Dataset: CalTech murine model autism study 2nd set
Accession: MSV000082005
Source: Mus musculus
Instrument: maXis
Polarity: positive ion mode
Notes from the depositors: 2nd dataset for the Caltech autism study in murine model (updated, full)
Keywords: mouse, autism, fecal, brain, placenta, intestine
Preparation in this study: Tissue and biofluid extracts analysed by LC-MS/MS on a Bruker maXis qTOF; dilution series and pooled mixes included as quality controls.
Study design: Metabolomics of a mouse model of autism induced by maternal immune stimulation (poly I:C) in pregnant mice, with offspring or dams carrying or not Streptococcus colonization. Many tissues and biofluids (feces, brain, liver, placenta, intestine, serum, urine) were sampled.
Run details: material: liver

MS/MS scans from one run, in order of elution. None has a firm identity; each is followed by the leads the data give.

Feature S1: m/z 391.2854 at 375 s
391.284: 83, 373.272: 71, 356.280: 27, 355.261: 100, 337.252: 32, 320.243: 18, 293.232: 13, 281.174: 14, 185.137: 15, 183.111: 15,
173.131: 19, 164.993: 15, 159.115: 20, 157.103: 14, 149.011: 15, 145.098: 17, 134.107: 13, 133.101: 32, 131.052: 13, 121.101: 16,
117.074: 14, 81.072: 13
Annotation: Fragments: 373.272 C24H37O3+, 337.252 C24H33O+, 281.174 C16H25O4+, 133.101 C10H13+, 121.101 C9H13+. Ion formula C24H39O4+; adduct and structure open.

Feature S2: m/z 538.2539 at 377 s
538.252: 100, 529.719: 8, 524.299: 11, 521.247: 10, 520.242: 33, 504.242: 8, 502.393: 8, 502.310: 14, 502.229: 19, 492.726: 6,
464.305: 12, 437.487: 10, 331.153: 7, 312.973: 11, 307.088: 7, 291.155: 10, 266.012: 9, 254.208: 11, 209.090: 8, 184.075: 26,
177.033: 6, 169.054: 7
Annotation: Neutral losses: H2O to 520.242. Ranked ion formulas (unconfirmed): C27H37N3NaO7+ 0.13. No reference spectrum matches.

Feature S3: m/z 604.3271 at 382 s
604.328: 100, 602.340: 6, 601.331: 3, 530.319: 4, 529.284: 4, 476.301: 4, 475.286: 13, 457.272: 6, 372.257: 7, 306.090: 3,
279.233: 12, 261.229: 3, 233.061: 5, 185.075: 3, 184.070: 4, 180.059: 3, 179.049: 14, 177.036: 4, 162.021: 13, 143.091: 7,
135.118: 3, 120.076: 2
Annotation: Neutral losses: C5H7NO3 to 475.286. Likely formula C28H49N3O9S ([M+H]+, ion C28H50N3O9S+). This scan alone may not settle the call. (p = 0.79)

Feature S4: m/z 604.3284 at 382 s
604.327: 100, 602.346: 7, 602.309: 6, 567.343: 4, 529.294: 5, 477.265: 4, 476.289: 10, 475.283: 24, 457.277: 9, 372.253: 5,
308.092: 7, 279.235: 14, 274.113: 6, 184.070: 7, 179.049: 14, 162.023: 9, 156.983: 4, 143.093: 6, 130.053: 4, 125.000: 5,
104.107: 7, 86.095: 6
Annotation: By mass alone: 104.107 C5H14NO+. Commonly read as 104.107 (choline), though other structures fit. Formula: undetermined. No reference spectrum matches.

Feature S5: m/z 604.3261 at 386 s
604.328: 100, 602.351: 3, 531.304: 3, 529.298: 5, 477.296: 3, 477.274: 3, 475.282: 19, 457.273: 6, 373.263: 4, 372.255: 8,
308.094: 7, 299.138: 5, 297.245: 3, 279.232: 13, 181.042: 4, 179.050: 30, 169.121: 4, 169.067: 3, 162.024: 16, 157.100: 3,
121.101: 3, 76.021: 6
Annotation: Neutral losses: C2H5NO2 to 529.298, C5H7NO3 to 475.282. Fragments: 279.232 C18H31O2+, 162.024 C5H8NO3S+. Likely formula C28H49N3O9S ([M+H]+, ion C28H50N3O9S+). Likely class: Carboxylic acids and derivatives. (p = 0.80).
Chance of each structure for C28H49N3O9S [M+H]+: CCCCCCCC(=O)CC(CCCCCCCC(=O)O)SCC(NC(=O)CCC(N)C(=O)O)C(=O)NCC(=O)O (in silico), p=0.07; CCCCCCCC(CC(=O)CCCCCCCC(=O)O)SCC(NC(=O)CCC(N)C(=O)O)C(=O)NCC(=O)O (in silico), p=0.04; not listed, p=0.89

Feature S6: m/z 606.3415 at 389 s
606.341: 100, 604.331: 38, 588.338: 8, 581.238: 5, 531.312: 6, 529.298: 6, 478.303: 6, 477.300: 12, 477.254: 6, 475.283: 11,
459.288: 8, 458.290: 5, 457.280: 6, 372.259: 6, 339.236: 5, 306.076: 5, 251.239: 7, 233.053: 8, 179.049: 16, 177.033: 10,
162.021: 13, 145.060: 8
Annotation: Neutral losses: C2H5NO2 to 531.312, C5H7NO3 to 477.300. Formula: undetermined. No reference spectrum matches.

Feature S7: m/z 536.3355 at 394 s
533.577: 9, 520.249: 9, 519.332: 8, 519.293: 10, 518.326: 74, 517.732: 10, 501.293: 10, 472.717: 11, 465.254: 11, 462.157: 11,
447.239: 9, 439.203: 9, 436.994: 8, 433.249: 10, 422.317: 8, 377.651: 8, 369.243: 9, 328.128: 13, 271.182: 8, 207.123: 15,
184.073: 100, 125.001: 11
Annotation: Neutral losses: H2O to 518.326. Assigned ions: 518.326 C26H49NO7P+, 433.249 C25H38O4P+, 207.123 C9H19O5+, 184.073 C5H15NO4P+, 125.001 C2H6O4P+. Ion formula probably C26H51NO8P+. (p = 0.59)

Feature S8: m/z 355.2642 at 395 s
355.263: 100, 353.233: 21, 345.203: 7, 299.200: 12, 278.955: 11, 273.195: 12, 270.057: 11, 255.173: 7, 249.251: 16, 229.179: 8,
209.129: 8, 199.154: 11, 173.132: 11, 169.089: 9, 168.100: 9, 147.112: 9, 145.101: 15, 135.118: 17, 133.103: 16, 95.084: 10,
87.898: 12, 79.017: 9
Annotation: Fragment formulas: 299.200 C20H27O2+, 145.101 C11H13+, 135.118 C10H15+, 79.017 C5H3O+. Ion formula probably C24H35O2+.

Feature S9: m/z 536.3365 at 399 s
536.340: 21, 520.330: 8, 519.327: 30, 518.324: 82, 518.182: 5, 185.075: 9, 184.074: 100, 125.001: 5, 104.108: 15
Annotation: Neutral losses: H2O to 518.324. Assigned ions: 518.324 C26H49NO7P+, 184.074 C5H15NO4P+, 104.108 C5H14NO+. Likely formula C26H50NO8P ([M+H]+, ion C26H51NO8P+). (p = 0.79)

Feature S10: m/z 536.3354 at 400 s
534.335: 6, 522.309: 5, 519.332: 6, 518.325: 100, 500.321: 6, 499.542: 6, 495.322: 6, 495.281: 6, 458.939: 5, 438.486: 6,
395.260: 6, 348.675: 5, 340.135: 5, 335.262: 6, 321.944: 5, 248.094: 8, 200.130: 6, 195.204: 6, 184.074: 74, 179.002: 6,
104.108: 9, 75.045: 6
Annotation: Neutral losses: H2O to 518.325. Assigned ions: 518.325 C26H49NO7P+, 184.074 C5H15NO4P+. Tentatively the lipid PC 18:1 (C26H50NO8P, [M+H]+). (p = 0.53)

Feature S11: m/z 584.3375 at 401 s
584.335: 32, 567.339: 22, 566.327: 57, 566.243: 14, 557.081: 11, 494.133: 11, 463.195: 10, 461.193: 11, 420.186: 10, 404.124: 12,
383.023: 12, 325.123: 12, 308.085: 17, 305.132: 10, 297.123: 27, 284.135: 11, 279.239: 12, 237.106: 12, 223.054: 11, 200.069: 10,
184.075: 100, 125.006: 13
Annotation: Neutral losses: H2O to 566.327. Likely formula C30H50NO8P ([M+H]+, ion C30H51NO8P+). This scan alone may not settle the call. (p = 0.82)

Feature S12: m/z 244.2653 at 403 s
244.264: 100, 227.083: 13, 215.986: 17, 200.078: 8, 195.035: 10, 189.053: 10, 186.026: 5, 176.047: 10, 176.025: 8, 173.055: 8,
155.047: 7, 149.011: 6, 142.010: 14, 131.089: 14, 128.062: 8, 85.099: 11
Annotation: Ion formula probably C15H34NO+. This scan alone may not settle the call.

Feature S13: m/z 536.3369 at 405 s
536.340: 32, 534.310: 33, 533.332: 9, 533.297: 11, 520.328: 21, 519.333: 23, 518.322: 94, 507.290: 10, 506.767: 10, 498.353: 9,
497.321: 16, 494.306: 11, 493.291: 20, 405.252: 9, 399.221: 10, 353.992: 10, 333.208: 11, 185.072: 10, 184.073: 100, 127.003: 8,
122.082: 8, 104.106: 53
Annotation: Ion formula C26H51NO8P+; adduct and structure open. This scan alone may not settle the call.

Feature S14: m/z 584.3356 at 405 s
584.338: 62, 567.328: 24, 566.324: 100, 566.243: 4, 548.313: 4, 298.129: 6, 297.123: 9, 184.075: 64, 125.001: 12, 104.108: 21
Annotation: Neutral losses: H2O to 566.324. Fragments: 566.324 C30H49NO7P+, 184.075 C5H15NO4P+, 125.001 C2H6O4P+, 104.108 C5H14NO+. Likely formula C30H50NO8P ([M+H]+, ion C30H51NO8P+). (p = 0.90)

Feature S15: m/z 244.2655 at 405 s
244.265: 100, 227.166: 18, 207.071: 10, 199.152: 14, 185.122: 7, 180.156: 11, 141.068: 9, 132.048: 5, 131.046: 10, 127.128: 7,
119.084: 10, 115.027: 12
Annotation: Ion formula probably C15H34NO+. This scan alone may not settle the call.
